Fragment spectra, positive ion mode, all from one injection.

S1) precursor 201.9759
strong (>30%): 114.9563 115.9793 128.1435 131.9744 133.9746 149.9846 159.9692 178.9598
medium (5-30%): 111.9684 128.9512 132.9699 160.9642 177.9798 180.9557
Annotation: Likely inorganic or metal-containing ion. Estimated probability 0.80. RT = 8.4 min

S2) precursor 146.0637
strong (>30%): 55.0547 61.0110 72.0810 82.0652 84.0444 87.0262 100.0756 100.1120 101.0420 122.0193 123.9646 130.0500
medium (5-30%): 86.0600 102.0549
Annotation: Mass differences fit CH3NO to 101.0420. Tentative composition C6H12NOS+. Estimated probability 0.70. RT = 0.5 min.
Structure candidates for C6H11NOS [M+H]+, most likely first: 13% 5-methylsulfinylpentyl nitrile, C[S+]([O-])CCCCC#N | 87% other

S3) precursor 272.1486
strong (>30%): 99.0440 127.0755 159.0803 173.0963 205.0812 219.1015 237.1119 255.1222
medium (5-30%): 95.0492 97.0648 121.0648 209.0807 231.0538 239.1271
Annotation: Mass differences fit NH3 to 255.1222, H2O + NH3 to 237.1119. Fragments: 255.1222 C13H19O5+, 219.1015 C13H15O3+, 173.0963 C12H13O+, 159.0803 C11H11O+. C13H22NO5+; most likely C13H18O5 as [M+NH4]+. No structure assigned. Estimated probability 0.73. RT = 2.7 min

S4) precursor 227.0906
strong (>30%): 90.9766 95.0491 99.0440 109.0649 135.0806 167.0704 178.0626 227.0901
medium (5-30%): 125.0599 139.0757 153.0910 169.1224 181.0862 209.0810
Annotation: Mass differences fit H2O to 209.0810, C2H4O2 to 167.0704, C2H2O3 to 153.0910, C5H8O4 to 95.0491. C11H15O5+; most likely C11H14O5 as [M+H]+. No structure assigned. Estimated probability 0.90. RT = 2.2 min

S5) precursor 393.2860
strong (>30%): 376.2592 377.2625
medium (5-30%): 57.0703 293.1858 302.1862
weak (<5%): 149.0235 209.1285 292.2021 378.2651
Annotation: Mass differences fit NH3 to 376.2592. Tentatively CC(C)(C)C(=O)Nc1cc(NC(=O)C(C)(C)C)cc(NC(=O)C(C)(C)C)c1 (C21H33N3O3, [M+NH4]+). Estimated probability 0.67. RT = 4.6 min.
Structure candidates for C21H33N3O3 [M+NH4]+, most likely first: 67% CC(C)(C)C(=O)Nc1cc(NC(=O)C(C)(C)C)cc(NC(=O)C(C)(C)C)c1 | 5% N-[3,5-bis(2-methylbutanoylamino)phenyl]-2-methylbutanamide, CCC(C)C(=O)Nc1cc(NC(=O)C(C)CC)cc(NC(=O)C(C)CC)c1 | 28% other

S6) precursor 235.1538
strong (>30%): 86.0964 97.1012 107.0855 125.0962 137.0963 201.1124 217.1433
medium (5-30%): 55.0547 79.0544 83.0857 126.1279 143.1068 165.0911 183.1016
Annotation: Mass differences fit H2O to 217.1433. Small ions: 143.1068 C8H15O2+, 126.1279 C8H16N+, 97.1012 C7H13+, 86.0964 C5H12N+, 83.0857 C6H11+, 55.0547 C4H7+. RT = 2.7 min

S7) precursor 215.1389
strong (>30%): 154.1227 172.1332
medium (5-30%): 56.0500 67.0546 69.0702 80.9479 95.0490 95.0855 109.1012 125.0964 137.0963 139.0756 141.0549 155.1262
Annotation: Mass differences fit HNCO to 172.1332. [M+H]+ of C10H18N2O3, probably Dethiobiotin, CC1NC(=O)NC1CCCCCC(=O)O. Estimated probability 0.74. RT = 2.6 min.
Structure candidates for C10H18N2O3 [M+H]+, most likely first: 74% Dethiobiotin, CC1NC(=O)NC1CCCCCC(=O)O | 26% other

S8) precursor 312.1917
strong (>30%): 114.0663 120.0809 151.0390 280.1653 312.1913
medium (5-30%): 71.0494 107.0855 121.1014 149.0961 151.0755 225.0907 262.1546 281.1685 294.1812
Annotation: Mass differences fit H2O to 294.1812, CH4O to 280.1653. C15H26N3O4+; most likely C15H25N3O4 as [M+H]+. No structure assigned. Estimated probability 0.81. RT = 2.7 min

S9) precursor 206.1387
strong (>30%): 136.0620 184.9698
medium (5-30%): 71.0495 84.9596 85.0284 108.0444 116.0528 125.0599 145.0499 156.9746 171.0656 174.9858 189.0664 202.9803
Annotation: Small ions: 136.0620 C5H6N5+, 71.0495 C4H7O+. RT = 0.4 min

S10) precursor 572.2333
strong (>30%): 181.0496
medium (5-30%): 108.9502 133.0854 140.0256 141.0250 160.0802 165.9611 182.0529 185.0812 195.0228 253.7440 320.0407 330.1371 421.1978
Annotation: Peaks explained: 185.0812 C9H13O4+, 181.0496 C9H9O4+, 165.9611 C2NO8+, 133.0854 C6H13O3+. Tentative composition C26H38NO13+. Estimated probability 0.79. RT = 3.2 min

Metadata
Organism or sample type: Homo sapiens
Acquired on: Q Exactive
Sample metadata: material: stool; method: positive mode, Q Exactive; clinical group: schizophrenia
Data set: Schizophrenia and aging study
